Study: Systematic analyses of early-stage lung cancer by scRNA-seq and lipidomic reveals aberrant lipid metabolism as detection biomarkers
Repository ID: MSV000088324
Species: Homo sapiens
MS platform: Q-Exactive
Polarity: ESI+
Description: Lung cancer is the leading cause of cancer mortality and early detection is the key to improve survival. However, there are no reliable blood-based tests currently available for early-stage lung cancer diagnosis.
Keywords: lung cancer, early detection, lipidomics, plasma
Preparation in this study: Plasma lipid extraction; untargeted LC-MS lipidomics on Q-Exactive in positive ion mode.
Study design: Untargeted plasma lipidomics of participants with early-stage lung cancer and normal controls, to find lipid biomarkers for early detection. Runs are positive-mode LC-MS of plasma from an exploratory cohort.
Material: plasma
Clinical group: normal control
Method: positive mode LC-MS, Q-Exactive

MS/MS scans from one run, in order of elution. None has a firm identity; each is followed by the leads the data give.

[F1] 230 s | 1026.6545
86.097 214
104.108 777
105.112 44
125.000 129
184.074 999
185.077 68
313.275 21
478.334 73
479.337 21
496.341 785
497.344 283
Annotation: Small ions: 104.108 C5H14NO+, 86.097 C5H12N+. Formula: undetermined. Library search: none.

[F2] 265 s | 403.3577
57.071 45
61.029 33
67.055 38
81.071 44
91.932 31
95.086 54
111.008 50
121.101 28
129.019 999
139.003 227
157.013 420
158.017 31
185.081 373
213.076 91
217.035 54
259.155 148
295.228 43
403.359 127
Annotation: Small ions: 111.008 C5H3O3+, 95.086 C7H11+. Formula: undetermined. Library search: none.

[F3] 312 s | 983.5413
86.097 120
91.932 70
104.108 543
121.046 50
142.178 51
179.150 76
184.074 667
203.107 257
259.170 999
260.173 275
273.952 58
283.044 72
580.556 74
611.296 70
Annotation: Small ions: 104.108 C5H14NO+, 86.097 C5H12N+. Formula: undetermined. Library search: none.

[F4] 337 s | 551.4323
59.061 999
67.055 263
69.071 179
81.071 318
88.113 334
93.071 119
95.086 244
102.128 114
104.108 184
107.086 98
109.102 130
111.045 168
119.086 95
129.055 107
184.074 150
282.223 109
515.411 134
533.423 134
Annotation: Mass differences fit H2O to 533.423, 2 H2O to 515.411. Small ions: 109.102 C8H13+, 107.086 C8H11+, 104.108 C5H14NO+, 102.128 C6H16N+, 95.086 C7H11+, 93.071 C7H9+, 88.113 C5H14N+, 81.071 C6H9+, 69.071 C5H9+, 67.055 C5H7+, 59.061 C2H7N2+. Formula: undetermined. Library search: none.

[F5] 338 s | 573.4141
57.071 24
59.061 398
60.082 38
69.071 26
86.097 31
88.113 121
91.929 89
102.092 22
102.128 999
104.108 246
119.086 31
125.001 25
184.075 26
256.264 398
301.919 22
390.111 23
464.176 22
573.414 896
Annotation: Small ions: 104.108 C5H14NO+, 102.128 C6H16N+, 88.113 C5H14N+, 59.061 C2H7N2+. Ranked ion formulas (unconfirmed): C30H57N2O8+ 0.09. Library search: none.

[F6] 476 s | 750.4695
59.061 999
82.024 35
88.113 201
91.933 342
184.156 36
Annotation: Small ions: 88.113 C5H14N+, 59.061 C2H7N2+. Formula: undetermined. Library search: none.

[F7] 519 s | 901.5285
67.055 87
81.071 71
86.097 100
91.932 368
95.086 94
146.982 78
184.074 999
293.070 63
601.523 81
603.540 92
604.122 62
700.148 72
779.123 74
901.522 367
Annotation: Small ions: 95.086 C7H11+, 86.097 C5H12N+, 81.071 C6H9+, 67.055 C5H7+. Formula: undetermined. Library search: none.

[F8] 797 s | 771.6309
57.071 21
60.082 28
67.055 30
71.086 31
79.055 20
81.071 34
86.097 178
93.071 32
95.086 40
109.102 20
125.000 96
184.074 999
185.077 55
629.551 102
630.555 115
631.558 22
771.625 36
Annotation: Probably SM 39:2;O2, C44H87N2O6P, as [M+H]+. A better scan would help confirm this.
Fragment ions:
m/z 95.086 C7H11+
m/z 86.097 C5H12N+

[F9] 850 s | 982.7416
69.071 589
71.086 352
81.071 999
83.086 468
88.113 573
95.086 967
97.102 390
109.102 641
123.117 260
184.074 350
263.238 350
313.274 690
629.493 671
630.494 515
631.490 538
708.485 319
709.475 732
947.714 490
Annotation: Mass differences fit H2O + NH3 to 947.714. Small ions: 109.102 C8H13+, 97.102 C7H13+, 95.086 C7H11+, 88.113 C5H14N+, 83.086 C6H11+, 81.071 C6H9+, 71.086 C5H11+, 69.071 C5H9+. Formula: undetermined. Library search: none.

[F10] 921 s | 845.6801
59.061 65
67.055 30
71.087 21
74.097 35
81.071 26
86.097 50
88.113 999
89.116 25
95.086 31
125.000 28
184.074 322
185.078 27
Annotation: Small ions: 88.113 C5H14N+, 86.097 C5H12N+, 59.061 C2H7N2+. Formula: undetermined. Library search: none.
